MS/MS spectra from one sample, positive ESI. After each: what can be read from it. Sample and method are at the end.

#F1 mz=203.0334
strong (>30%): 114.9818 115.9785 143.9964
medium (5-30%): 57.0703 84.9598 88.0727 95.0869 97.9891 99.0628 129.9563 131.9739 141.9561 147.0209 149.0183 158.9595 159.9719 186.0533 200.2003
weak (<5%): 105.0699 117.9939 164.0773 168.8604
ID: Reads as inorganic or metal-containing ion. This scan alone may not settle the call. Observed at 39 s.

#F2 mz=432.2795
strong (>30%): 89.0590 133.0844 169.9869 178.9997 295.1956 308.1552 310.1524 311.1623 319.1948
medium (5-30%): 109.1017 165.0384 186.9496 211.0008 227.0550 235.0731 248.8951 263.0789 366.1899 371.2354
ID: No formula scored well. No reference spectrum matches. Observed at 152 s.

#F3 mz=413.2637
strong (>30%): 301.1414 [C16H22NaO4+] 411.3441 413.2653 [C24H38NaO4+ (precursor)]
medium (5-30%): 91.0528 [C7H7+] 107.0890 133.0713 147.1174 171.0103 189.0157 [C8H6NaO4+] 193.1585 [C13H21O+] 320.2552 366.4135
weak (<5%): 139.0719 [C6H12NaO2+] 157.0816 183.0740 212.2441 230.0990 314.9927 319.2257 [C20H31O3+ (C4H7NaO lost)] 324.3539 352.3975 355.2212 [C21H32NaO3+ (C3H6O lost)]
ID: Tentatively Diisooctyl phthalate, CC(C)CCCCCOC(=O)c1ccccc1C(=O)OCCCCCC(C)C or a related isomer (C24H38O4, [M+Na]+). Likely class: Benzene and substituted derivatives. Observed at 603 s.
Structure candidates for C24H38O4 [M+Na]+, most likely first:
- Dioctyl Phthalate, CCCCCCCCOC(=O)c1ccccc1C(=O)OCCCCCCCC 0.26
- Diisooctyl phthalate, CC(C)CCCCCOC(=O)c1ccccc1C(=O)OCCCCCC(C)C 0.08
- something else 0.66

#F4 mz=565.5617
strong (>30%): 282.2769 [C18H36NO+] 310.3089 [C20H40NO+]
medium (5-30%): 71.0596 [C3H7N2+] 105.0684 [C8H9+] 299.3028 [C18H39N2O+] 309.3284 327.3360 [C20H43N2O+] 562.3730 562.5684 563.5146
weak (<5%): 111.1154 [C8H15+] 113.1391 133.0872 137.0610 175.0343 221.2217 265.2720 313.3241 370.0803 424.8703 520.5747 563.8826
ID: Tentatively N-[2-(hexadecanoylamino)ethyl]octadecanamide, CCCCCCCCCCCCCCCCCC(=O)NCCNC(=O)CCCCCCCCCCCCCCC or a related isomer (C36H72N2O2, [M+H]+). Likely class: Fatty Acyls. Observed at 722 s.
Structure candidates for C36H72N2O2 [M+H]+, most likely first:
- N-[2-(hexadecanoylamino)ethyl]octadecanamide, CCCCCCCCCCCCCCCCCC(=O)NCCNC(=O)CCCCCCCCCCCCCCC 0.42
- something else 0.58

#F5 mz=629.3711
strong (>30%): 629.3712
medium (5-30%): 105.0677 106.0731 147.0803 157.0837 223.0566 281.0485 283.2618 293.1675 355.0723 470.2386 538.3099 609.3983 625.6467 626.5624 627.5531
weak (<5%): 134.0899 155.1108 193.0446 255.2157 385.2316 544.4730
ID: Mass differences fit C3H9NO2 to 538.3099. No formula scored well. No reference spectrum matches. Observed at 732 s.

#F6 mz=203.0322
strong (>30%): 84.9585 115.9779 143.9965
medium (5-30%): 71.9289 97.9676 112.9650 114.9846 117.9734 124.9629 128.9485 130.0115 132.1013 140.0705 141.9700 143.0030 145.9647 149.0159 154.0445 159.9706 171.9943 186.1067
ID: Reads as inorganic or metal-containing ion. Observed at 944 s.

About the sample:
Acquired on: impact
Run type: standard
Title: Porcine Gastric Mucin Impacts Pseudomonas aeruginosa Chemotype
